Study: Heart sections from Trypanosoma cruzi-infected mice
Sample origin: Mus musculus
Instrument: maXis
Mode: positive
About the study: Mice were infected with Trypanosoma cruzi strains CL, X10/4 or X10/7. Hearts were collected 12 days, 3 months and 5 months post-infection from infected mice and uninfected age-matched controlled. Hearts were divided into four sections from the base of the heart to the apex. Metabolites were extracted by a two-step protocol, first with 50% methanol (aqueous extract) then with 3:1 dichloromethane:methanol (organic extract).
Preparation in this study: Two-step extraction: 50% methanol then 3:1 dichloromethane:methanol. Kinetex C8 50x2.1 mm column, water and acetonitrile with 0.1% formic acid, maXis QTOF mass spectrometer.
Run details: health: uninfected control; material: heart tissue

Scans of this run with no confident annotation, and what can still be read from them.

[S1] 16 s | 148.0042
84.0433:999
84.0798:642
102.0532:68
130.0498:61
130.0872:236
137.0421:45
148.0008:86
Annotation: Tentative composition C2H7NNaO3S+. This ion alone may not settle the call.
Peak assignments: 84.0433 C2H7NNaO+ (O2S lost)

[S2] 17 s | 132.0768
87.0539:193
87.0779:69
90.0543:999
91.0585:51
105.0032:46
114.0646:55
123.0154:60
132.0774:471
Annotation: [M+H]+ of C4H9N3O2; best candidate, uncertain: Creatine, CN(CC(=O)O)C(=N)N. Likely class: Carboxylic acids and derivatives. A better scan would help confirm this.
Peak assignments: 90.0543 C3H8NO2+ (CH2N2 lost); 132.0774 C4H10N3O2+ precursor
Candidates for C4H9N3O2 [M+H]+, with the chance of each: 66% Creatine, CN(CC(=O)O)C(=N)N; 4% 2-carbamimidamidopropanoic acid, CC(NC(=N)N)C(=O)O; 30% not listed

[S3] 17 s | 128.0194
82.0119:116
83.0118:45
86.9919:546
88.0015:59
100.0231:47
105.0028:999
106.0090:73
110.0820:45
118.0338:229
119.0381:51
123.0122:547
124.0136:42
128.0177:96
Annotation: Likely magnesium adduct ion: MgC3H6NO3+.

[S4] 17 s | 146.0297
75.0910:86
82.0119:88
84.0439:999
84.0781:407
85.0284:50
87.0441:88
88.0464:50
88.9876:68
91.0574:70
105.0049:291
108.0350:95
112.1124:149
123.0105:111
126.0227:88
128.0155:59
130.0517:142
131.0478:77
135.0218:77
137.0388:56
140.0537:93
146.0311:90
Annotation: Unassigned.

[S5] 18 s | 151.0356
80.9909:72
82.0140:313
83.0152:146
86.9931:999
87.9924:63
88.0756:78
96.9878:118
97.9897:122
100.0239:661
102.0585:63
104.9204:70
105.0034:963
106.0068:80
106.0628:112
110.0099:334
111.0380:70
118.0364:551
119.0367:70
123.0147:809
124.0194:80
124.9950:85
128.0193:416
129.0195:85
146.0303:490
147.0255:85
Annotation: Unknown.

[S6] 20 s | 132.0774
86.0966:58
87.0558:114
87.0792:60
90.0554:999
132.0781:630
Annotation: Likely Creatine, CN(CC(=O)O)C(=N)N (C4H9N3O2, [M+H]+).
Peak assignments: 87.0558 C3H7N2O+ (CH3NO lost); 90.0554 C3H8NO2+ (CH2N2 lost); 132.0781 C4H10N3O2+ precursor
Candidates for C4H9N3O2 [M+H]+, with the chance of each: 86% Creatine, CN(CC(=O)O)C(=N)N; 14% not listed

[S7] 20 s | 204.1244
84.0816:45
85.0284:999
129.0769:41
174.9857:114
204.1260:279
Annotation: The ion is C9H18NO4+. A better scan would help confirm this.
Peak assignments: 84.0816 C5H10N+; 85.0284 C4H5O2+

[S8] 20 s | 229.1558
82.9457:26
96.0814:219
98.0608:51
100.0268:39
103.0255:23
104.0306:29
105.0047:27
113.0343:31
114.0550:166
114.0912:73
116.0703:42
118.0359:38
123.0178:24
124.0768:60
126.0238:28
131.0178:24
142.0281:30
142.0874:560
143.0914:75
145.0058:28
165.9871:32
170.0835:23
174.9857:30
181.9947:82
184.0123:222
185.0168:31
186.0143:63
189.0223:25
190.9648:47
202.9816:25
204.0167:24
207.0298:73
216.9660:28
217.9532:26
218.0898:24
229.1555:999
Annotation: [M]+ of C11H21N2O3; best candidate, uncertain: Tmap, CC(C(=O)N1CCCC1C(=O)[O-])[N+](C)(C)C. A better scan would help confirm this.
Peak assignments: 96.0814 C6H10N+; 98.0608 C5H8NO+; 113.0343 C4H5N2O2+; 114.0550 C5H8NO2+; 114.0912 C6H12NO+; 116.0703 C5H10NO2+; 124.0768 C7H10NO+; 142.0874 C7H12NO2+ (C4H9NO lost); 229.1555 C11H21N2O3+ precursor
Candidates for C11H20N2O3 [M]+, with the chance of each: 63% Tmap, CC(C(=O)N1CCCC1C(=O)[O-])[N+](C)(C)C; 37% not listed

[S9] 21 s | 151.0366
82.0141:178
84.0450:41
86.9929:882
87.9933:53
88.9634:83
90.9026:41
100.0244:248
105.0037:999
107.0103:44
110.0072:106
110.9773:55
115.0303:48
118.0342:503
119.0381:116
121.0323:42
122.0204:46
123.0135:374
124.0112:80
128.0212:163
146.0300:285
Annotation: Likely magnesium adduct ion: MgC5H7N2O2+.

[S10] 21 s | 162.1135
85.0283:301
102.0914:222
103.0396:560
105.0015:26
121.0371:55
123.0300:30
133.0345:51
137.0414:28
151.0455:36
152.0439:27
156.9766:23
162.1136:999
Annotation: The ion is C7H16NO3+. A better scan would help confirm this.
Peak assignments: 85.0283 C4H5O2+ (C3H11NO lost); 102.0914 C5H12NO+ (C2H4O2 lost); 103.0396 C4H7O3+ (C3H9N lost); 162.1136 C7H16NO3+ precursor

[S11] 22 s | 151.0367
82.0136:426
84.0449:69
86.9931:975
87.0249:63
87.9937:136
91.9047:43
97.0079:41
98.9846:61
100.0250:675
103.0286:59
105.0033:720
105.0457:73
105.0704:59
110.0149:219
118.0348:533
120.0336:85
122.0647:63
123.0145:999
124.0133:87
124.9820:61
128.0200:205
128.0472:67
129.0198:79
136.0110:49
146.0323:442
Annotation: Small ions: 84.0449 C4H6NO+.

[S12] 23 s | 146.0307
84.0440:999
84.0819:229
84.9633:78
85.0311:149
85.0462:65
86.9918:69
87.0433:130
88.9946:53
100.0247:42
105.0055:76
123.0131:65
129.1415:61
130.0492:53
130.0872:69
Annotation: Unknown.

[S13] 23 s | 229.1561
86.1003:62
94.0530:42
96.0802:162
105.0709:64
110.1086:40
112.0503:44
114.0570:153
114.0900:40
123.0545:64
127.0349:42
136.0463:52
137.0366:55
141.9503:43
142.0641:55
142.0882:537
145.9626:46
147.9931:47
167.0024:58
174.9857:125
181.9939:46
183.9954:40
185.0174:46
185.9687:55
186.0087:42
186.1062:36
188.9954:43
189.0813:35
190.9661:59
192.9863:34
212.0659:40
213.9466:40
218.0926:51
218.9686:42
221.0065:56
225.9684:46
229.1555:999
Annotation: The ion is C11H21N2O3+. A better scan would help confirm this.

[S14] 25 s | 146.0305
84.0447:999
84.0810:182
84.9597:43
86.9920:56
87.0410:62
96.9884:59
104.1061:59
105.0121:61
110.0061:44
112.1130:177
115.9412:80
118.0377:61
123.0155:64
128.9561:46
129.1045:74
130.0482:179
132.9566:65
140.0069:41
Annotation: Unknown.

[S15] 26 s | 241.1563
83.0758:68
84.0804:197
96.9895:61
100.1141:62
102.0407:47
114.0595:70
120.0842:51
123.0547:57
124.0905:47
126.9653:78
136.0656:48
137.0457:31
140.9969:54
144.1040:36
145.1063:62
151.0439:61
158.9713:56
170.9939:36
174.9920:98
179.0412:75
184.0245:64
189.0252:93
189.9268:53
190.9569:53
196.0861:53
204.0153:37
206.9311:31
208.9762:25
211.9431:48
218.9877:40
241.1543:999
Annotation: Tentative composition C12H21N2O3+. A better scan would help confirm this.

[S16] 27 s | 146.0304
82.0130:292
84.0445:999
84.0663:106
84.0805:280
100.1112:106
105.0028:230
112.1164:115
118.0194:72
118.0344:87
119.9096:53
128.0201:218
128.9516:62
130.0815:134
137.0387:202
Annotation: Losses from the precursor: H2O to 128.0201.
